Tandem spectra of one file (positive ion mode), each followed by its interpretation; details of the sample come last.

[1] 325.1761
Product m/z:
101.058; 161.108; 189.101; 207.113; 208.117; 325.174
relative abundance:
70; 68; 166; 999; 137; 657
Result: Best ion formula, uncertain: C16H25N2O5+. This scan alone may not settle the call. Estimated probability 0.75. It comes off at 1.8 min.
Assigned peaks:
- m/z 161.108 C10H13N2+
- m/z 189.101 C11H13N2O+
- m/z 207.113 C11H15N2O2+
- m/z 325.174 precursor

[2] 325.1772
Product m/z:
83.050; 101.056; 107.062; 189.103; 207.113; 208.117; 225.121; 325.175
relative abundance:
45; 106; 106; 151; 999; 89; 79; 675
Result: Best ion formula, uncertain: C16H25N2O5+. This scan alone may not settle the call. Estimated probability 0.76. It comes off at 1.9 min.
Assigned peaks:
- m/z 83.050 C5H7O+
- m/z 189.103 C11H13N2O+
- m/z 207.113 C11H15N2O2+
- m/z 225.121 C11H17N2O3+
- m/z 325.175 precursor

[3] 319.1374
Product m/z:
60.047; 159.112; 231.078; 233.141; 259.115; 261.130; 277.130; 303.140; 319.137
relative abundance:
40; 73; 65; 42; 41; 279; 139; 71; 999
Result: Best ion formula, uncertain: C12H24NaO8+. Estimated probability 0.64. It comes off at 2.0 min.
Assigned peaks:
- m/z 233.141 C11H21O5+ (CH3NaO3 lost)
- m/z 259.115 C10H20NaO6+ (C2H4O2 lost)
- m/z 261.130 C10H22NaO6+ (C2H2O2 lost)
- m/z 277.130 C12H21O7+ (H3NaO lost)
- m/z 319.137 precursor

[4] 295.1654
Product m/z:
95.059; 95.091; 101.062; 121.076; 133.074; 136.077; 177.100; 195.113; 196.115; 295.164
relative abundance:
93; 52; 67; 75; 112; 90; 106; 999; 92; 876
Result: Likely formula C15H22N2O4 ([M+H]+, ion C15H23N2O4+). Estimated probability 0.71. It comes off at 2.1 min.
Assigned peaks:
- m/z 95.059 C5H7N2+
- m/z 101.062 C5H9O2+
- m/z 121.076 C7H9N2+
- m/z 136.077 C8H10NO+
- m/z 195.113 C10H15N2O2+
- m/z 295.164 precursor

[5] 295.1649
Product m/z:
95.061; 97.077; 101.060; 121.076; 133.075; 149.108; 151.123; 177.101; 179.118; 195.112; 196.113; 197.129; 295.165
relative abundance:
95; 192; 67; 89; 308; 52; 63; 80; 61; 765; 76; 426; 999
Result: Best ion formula, uncertain: C15H23N2O4+. This scan alone may not settle the call. Estimated probability 0.70. It comes off at 2.1 min.
Assigned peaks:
- m/z 95.061 C5H7N2+
- m/z 97.077 C5H9N2+
- m/z 101.060 C5H9O2+
- m/z 121.076 C7H9N2+
- m/z 133.075 C8H9N2+
- m/z 149.108 C9H13N2+
- m/z 151.123 C9H15N2+
- m/z 177.101 C10H13N2O+
- m/z 179.118 C10H15N2O+
- m/z 195.112 C10H15N2O2+
- m/z 197.129 C10H17N2O2+ (C5H6O2 lost)
- m/z 295.165 precursor

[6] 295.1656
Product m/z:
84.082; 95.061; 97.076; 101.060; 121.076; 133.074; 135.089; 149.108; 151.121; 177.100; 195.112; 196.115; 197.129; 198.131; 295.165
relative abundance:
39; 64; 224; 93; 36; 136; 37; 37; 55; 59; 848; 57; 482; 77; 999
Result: Best ion formula, uncertain: C15H23N2O4+. This scan alone may not settle the call. Estimated probability 0.77. It comes off at 2.1 min.
Assigned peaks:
- m/z 84.082 C5H10N+
- m/z 95.061 C5H7N2+
- m/z 97.076 C5H9N2+
- m/z 101.060 C5H9O2+
- m/z 121.076 C7H9N2+
- m/z 149.108 C9H13N2+
- m/z 195.112 C10H15N2O2+
- m/z 197.129 C10H17N2O2+ (C5H6O2 lost)
- m/z 295.165 precursor

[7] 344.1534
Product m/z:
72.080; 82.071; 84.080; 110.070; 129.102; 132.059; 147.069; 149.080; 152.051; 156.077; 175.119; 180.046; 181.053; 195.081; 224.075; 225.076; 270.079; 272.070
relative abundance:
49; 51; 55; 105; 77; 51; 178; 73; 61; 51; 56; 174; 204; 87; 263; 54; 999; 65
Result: Best ion formula, uncertain: C16H26NO5S+. Estimated probability 0.65. It comes off at 2.5 min.
Assigned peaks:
- m/z 72.080 C4H10N+
- m/z 84.080 C5H10N+
- m/z 149.080 C6H13O4+
- m/z 181.053 C6H13O4S+
- m/z 195.081 C14H11O+
- m/z 224.075 C11H14NO2S+
- m/z 270.079 C12H16NO4S+ (C4H10O lost)

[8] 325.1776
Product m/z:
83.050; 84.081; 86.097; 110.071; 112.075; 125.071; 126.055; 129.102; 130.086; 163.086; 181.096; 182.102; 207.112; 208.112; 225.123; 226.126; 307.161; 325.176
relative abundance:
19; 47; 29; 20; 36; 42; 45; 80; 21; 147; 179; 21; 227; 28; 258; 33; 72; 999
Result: Likely formula C16H24N2O5 ([M+H]+, ion C16H25N2O5+). This scan alone may not settle the call. Estimated probability 0.71. It comes off at 2.7 min.
Assigned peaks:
- m/z 83.050 C5H7O+
- m/z 84.081 C5H10N+
- m/z 86.097 C5H12N+
- m/z 112.075 C6H10NO+
- m/z 125.071 C6H9N2O+
- m/z 126.055 C6H8NO2+
- m/z 129.102 C6H13N2O+
- m/z 130.086 C6H12NO2+
- m/z 163.086 C9H11N2O+
- m/z 181.096 C9H13N2O2+
- m/z 207.112 C11H15N2O2+
- m/z 225.123 C11H17N2O3+
- m/z 325.176 precursor

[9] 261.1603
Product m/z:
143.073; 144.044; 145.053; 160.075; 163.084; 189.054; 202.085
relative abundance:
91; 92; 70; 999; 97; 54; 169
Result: Tentatively COC(=O)C(Cc1c[nH]c2ccccc12)[N+](C)(C)C (C15H21N2O2, [M]+). Estimated probability 0.53. It comes off at 2.7 min.
Structure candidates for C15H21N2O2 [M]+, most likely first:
- 53% COC(=O)C(Cc1c[nH]c2ccccc12)[N+](C)(C)C
- 47% none of these
Assigned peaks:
- m/z 144.044 C9H6NO+
- m/z 160.075 C10H10NO+
- m/z 202.085 C12H12NO2+ (C3H9N lost)

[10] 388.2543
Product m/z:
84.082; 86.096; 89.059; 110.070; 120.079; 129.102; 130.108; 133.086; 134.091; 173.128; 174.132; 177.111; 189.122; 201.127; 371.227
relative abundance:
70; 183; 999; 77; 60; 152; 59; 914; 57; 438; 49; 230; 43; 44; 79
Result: Tentatively Octaethylene glycol, OCCOCCOCCOCCOCCOCCOCCOCCO (C16H34O9, [M+NH4]+). This scan alone may not settle the call. Estimated probability 0.65. It comes off at 2.8 min.
Structure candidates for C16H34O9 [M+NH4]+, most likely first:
- 65% Octaethylene glycol, OCCOCCOCCOCCOCCOCCOCCOCCO
- 35% none of these
Assigned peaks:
- m/z 89.059 C4H9O2+
- m/z 133.086 C6H13O3+
- m/z 177.111 C8H17O4+
- m/z 201.127 C14H17O+
- m/z 371.227 C16H35O9+ (NH3 lost)

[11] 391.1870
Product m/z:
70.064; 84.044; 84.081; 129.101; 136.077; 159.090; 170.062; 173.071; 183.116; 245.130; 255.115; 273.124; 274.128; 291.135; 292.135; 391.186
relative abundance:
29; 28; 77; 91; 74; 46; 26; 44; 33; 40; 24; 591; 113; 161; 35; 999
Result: Best ion formula, uncertain: C20H27N2O6+. Another ion of the same compound would help confirm this. Estimated probability 0.61. It comes off at 3.0 min.
Assigned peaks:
- m/z 70.064 C4H8N+
- m/z 84.044 C4H6NO+
- m/z 84.081 C5H10N+
- m/z 129.101 C6H13N2O+
- m/z 136.077 C8H10NO+
- m/z 170.062 C11H8NO+
- m/z 173.071 C10H9N2O+
- m/z 183.116 C14H15+
- m/z 245.130 C14H17N2O2+
- m/z 255.115 C15H15N2O2+
- m/z 273.124 C15H17N2O3+
- m/z 291.135 C15H19N2O4+
- m/z 292.135 C19H18NO2+ (CH9NO4 lost)
- m/z 391.186 precursor

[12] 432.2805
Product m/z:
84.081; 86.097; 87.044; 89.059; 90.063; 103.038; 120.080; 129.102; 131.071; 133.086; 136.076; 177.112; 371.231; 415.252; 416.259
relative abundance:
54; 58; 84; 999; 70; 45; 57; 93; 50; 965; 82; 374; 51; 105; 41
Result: Likely Nonaethylene glycol, OCCOCCOCCOCCOCCOCCOCCOCCOCCO (C18H38O10, [M+NH4]+). Likely class: Organooxygen compounds. Estimated probability 0.85. It comes off at 3.0 min.
Structure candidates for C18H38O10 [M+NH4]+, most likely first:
- 85% Nonaethylene glycol, OCCOCCOCCOCCOCCOCCOCCOCCOCCO
- 15% none of these
Assigned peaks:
- m/z 87.044 C4H7O2+
- m/z 89.059 C4H9O2+
- m/z 103.038 C4H7O3+
- m/z 131.071 C6H11O3+
- m/z 133.086 C6H13O3+
- m/z 177.112 C8H17O4+
- m/z 371.231 C16H35O9+ (C2H7NO lost)
- m/z 415.252 C18H39O10+ (NH3 lost)

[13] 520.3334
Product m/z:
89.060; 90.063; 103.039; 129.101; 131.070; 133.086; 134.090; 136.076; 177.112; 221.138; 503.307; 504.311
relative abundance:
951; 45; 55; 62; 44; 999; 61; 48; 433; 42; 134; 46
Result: Likely undecaethylene glycol, OCCOCCOCCOCCOCCOCCOCCOCCOCCOCCOCCO (C22H46O12, [M+NH4]+). Likely class: Organooxygen compounds. Estimated probability 0.84. It comes off at 3.2 min.
Structure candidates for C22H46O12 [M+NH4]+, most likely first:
- 84% undecaethylene glycol, OCCOCCOCCOCCOCCOCCOCCOCCOCCOCCOCCO
- 16% none of these
Assigned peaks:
- m/z 89.060 C4H9O2+
- m/z 103.039 C4H7O3+
- m/z 131.070 C6H11O3+
- m/z 133.086 C6H13O3+
- m/z 177.112 C8H17O4+
- m/z 221.138 C10H21O5+
- m/z 503.307 C22H47O12+ (NH3 lost)

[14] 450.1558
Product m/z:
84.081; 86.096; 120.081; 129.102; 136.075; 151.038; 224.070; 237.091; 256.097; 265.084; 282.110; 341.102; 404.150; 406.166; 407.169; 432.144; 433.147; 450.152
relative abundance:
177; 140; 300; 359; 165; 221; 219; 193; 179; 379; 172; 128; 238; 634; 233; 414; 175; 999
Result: Best ion formula, uncertain: C25H24NO7+. Estimated probability 0.58. It comes off at 3.3 min.
Assigned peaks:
- m/z 84.081 C5H10N+
- m/z 86.096 C5H12N+
- m/z 120.081 C8H10N+
- m/z 136.075 C8H10NO+
- m/z 151.038 C8H7O3+
- m/z 224.070 C14H10NO2+
- m/z 237.091 C16H13O2+
- m/z 256.097 C15H14NO3+
- m/z 265.084 C17H13O3+
- m/z 341.102 C19H17O6+
- m/z 404.150 C24H22NO5+ (CH2O2 lost)
- m/z 406.166 C24H24NO5+ (CO2 lost)
- m/z 432.144 C25H22NO6+ (H2O lost)
- m/z 450.152 precursor

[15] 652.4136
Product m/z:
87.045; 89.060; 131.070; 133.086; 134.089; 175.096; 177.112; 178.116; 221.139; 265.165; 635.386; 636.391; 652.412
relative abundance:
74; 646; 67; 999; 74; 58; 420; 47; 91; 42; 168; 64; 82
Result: Likely HO-PEG14-OH, OCCOCCOCCOCCOCCOCCOCCOCCOCCOCCOCCOCCOCCOCCO (C28H58O15, [M+NH4]+). Likely class: Organooxygen compounds. Estimated probability 0.86. It comes off at 3.5 min.
Structure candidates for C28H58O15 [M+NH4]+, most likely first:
- 86% HO-PEG14-OH, OCCOCCOCCOCCOCCOCCOCCOCCOCCOCCOCCOCCOCCOCCO
- 14% none of these
Assigned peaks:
- m/z 87.045 C4H7O2+
- m/z 89.060 C4H9O2+
- m/z 131.070 C6H11O3+
- m/z 133.086 C6H13O3+
- m/z 175.096 C8H15O4+
- m/z 177.112 C8H17O4+
- m/z 221.139 C10H21O5+
- m/z 265.165 C12H25O6+
- m/z 635.386 C28H59O15+ (NH3 lost)
- m/z 652.412 precursor

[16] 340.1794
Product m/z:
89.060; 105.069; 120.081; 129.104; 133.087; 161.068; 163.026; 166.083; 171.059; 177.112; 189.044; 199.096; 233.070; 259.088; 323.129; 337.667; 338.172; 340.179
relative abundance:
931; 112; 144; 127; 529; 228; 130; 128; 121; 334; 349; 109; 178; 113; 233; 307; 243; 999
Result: Best ion formula, uncertain: C14H30NO6S+. This scan alone may not settle the call. Estimated probability 0.72. It comes off at 3.5 min.
Assigned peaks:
- m/z 89.060 C4H9O2+
- m/z 105.069 C8H9+
- m/z 120.081 C8H10N+
- m/z 133.087 C6H13O3+
- m/z 177.112 C8H17O4+

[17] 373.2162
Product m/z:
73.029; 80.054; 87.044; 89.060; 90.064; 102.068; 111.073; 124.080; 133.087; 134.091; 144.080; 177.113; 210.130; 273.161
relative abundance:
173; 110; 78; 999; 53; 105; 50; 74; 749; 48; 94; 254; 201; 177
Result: Probably not a sample metabolite as such: magnesium adduct ion, MgC17H35NO4S+. Estimated probability 0.54. It comes off at 3.6 min.

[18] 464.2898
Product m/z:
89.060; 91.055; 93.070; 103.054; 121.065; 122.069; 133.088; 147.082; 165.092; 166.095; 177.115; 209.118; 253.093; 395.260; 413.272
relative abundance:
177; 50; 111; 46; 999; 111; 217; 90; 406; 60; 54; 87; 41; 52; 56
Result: Tentatively OCCOCCOCCOCCOCCOCCOCCOCCOc1ccccc1 (C22H38O9, [M+NH4]+). Likely class: Phenol ethers. Estimated probability 0.64. It comes off at 4.3 min.
Structure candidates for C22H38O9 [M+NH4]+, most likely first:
- 64% OCCOCCOCCOCCOCCOCCOCCOCCOc1ccccc1
- 36% none of these
Assigned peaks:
- m/z 89.060 C4H9O2+
- m/z 91.055 C7H7+
- m/z 93.070 C7H9+
- m/z 103.054 C8H7+
- m/z 121.065 C8H9O+
- m/z 133.088 C6H13O3+
- m/z 147.082 C10H11O+
- m/z 165.092 C10H13O2+
- m/z 209.118 C12H17O3+
- m/z 253.093 C9H17O8+
- m/z 395.260 C19H39O8+ (C3H3NO lost)

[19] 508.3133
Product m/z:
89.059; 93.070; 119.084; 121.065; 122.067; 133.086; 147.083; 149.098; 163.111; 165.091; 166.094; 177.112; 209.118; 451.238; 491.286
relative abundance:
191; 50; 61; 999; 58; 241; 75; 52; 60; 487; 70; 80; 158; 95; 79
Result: Likely OCCOCCOCCOCCOCCOCCOCCOCCOCCOc1ccccc1 (C24H42O10, [M+NH4]+). Likely class: Phenol ethers. Estimated probability 0.74. It comes off at 4.4 min.
Structure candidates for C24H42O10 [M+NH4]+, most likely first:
- 74% OCCOCCOCCOCCOCCOCCOCCOCCOCCOc1ccccc1
- 26% none of these
Assigned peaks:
- m/z 89.059 C4H9O2+
- m/z 93.070 C7H9+
- m/z 121.065 C8H9O+
- m/z 133.086 C6H13O3+
- m/z 149.098 C10H13O+
- m/z 163.111 C11H15O+
- m/z 165.091 C10H13O2+
- m/z 177.112 C8H17O4+
- m/z 209.118 C12H17O3+
- m/z 491.286 C24H43O10+ (NH3 lost)

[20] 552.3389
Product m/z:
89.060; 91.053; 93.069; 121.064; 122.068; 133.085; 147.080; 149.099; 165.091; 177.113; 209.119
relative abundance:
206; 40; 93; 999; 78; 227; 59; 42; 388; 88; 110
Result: Likely OCCOCCOCCOCCOCCOCCOCCOCCOCCOCCOc1ccccc1 (C26H46O11, [M+NH4]+). Likely class: Phenol ethers. Estimated probability 0.73. It comes off at 4.5 min.
Structure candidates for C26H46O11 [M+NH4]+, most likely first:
- 73% OCCOCCOCCOCCOCCOCCOCCOCCOCCOCCOc1ccccc1
- 27% none of these
Assigned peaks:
- m/z 89.060 C4H9O2+
- m/z 91.053 C7H7+
- m/z 93.069 C7H9+
- m/z 121.064 C8H9O+
- m/z 133.085 C6H13O3+
- m/z 147.080 C10H11O+
- m/z 165.091 C10H13O2+
- m/z 177.113 C8H17O4+
- m/z 209.119 C12H17O3+

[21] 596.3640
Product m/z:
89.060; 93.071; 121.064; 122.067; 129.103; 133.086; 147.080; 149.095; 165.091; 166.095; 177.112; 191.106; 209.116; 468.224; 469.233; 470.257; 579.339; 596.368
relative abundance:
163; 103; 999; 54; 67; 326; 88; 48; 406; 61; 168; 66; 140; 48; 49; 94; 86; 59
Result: Likely OCCOCCOCCOCCOCCOCCOCCOCCOCCOCCOCCOc1ccccc1 (C28H50O12, [M+NH4]+). Likely class: Phenol ethers. Estimated probability 0.74. It comes off at 4.6 min.
Structure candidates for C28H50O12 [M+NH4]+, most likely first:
- 74% OCCOCCOCCOCCOCCOCCOCCOCCOCCOCCOCCOc1ccccc1
- 26% none of these
Assigned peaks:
- m/z 89.060 C4H9O2+
- m/z 93.071 C7H9+
- m/z 121.064 C8H9O+
- m/z 133.086 C6H13O3+
- m/z 147.080 C10H11O+
- m/z 149.095 C10H13O+
- m/z 165.091 C10H13O2+
- m/z 177.112 C8H17O4+
- m/z 191.106 C12H15O2+
- m/z 209.116 C12H17O3+
- m/z 469.233 C20H37O12+
- m/z 470.257 C20H40NO11+
- m/z 579.339 C28H51O12+ (NH3 lost)
- m/z 596.368 precursor

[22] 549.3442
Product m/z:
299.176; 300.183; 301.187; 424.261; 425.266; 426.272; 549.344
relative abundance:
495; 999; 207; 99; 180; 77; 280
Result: Likely formula C32H44N4O4 ([M+H]+, ion C32H45N4O4+). Likely class: Tetrapyrroles and derivatives. This scan alone may not settle the call. Estimated probability 0.88. It comes off at 4.6 min.
Assigned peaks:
- m/z 299.176 C18H23N2O2+
- m/z 425.266 C27H37O4+
- m/z 549.344 precursor

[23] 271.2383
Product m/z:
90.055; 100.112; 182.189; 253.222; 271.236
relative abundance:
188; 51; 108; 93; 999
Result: Best ion formula, uncertain: C15H31N2O2+. This scan alone may not settle the call. Estimated probability 0.72. It comes off at 5.0 min.
Assigned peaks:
- m/z 90.055 C3H8NO2+
- m/z 100.112 C6H14N+
- m/z 182.189 C12H24N+ (C3H7NO2 lost)
- m/z 271.236 precursor

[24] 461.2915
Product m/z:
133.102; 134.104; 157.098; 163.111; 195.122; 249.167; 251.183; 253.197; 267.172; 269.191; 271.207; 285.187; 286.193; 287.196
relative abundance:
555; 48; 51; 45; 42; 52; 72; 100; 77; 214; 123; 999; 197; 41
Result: Best ion formula, uncertain: C27H41O6+. Likely class: Steroids and steroid derivatives. This scan alone may not settle the call. Estimated probability 0.74. It comes off at 5.4 min.
Assigned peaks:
- m/z 133.102 C10H13+
- m/z 163.111 C11H15O+
- m/z 195.122 C8H19O5+
- m/z 253.197 C19H25+
- m/z 267.172 C19H23O+
- m/z 269.191 C19H25O+
- m/z 271.207 C19H27O+
- m/z 285.187 C19H25O2+

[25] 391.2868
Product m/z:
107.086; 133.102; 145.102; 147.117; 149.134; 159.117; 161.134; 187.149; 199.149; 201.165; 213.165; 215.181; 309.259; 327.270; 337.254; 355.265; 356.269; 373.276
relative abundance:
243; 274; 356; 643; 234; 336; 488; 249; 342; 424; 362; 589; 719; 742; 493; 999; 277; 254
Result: Likely formula C24H38O4 ([M+H]+, ion C24H39O4+). This scan alone may not settle the call. Estimated probability 0.71. It comes off at 5.4 min.
Structure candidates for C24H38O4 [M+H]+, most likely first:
- 28% Apocholic acid, CC(CCC(=O)O)C1CCC2=C3CCC4CC(O)CCC4(C)C3CC(O)C21C
- 6% CC(CCC(=O)O)C1CCC2C3CCC4CCCCC4(C)C3C(=O)C(O)C12C
- 4% 3beta-Hydroxy-11-oxo-5beta-cholan-24-oic Acid, CC(CCC(=O)O)C1CCC2C3CCC4CC(O)CCC4(C)C3C(=O)CC12C
- 3% 3a,7k-chenodeoxy-cholic-acid, CC(CCC(=O)O)C1CCC2C3C(=O)CC4CC(O)CCC4(C)C3CCC12C
- 59% none of these
Assigned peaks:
- m/z 107.086 C8H11+
- m/z 133.102 C10H13+
- m/z 145.102 C11H13+
- m/z 147.117 C11H15+
- m/z 149.134 C11H17+
- m/z 159.117 C12H15+
- m/z 161.134 C12H17+
- m/z 187.149 C14H19+
- m/z 199.149 C15H19+
- m/z 201.165 C15H21+
- m/z 213.165 C16H21+
- m/z 215.181 C16H23+
- m/z 309.259 C23H33+ (CH6O4 lost)
- m/z 327.270 C23H35O+ (CH2O2 + H2O lost)
- m/z 337.254 C24H33O+ (3 H2O lost)
- m/z 355.265 C24H35O2+ (2 H2O lost)
- m/z 373.276 C24H37O3+ (H2O lost)

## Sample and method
Source: Homo sapiens
Mass spectrometer: maXis
Preparation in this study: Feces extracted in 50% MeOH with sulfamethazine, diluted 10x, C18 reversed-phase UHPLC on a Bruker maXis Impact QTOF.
This injection: material: feces; method: C18 RP-UHPLC, Bruker maXis Impact; extract: 50% methanol; clinical group: HIV infection with opioid and methamphetamine addiction; treatment: with buffer
Study: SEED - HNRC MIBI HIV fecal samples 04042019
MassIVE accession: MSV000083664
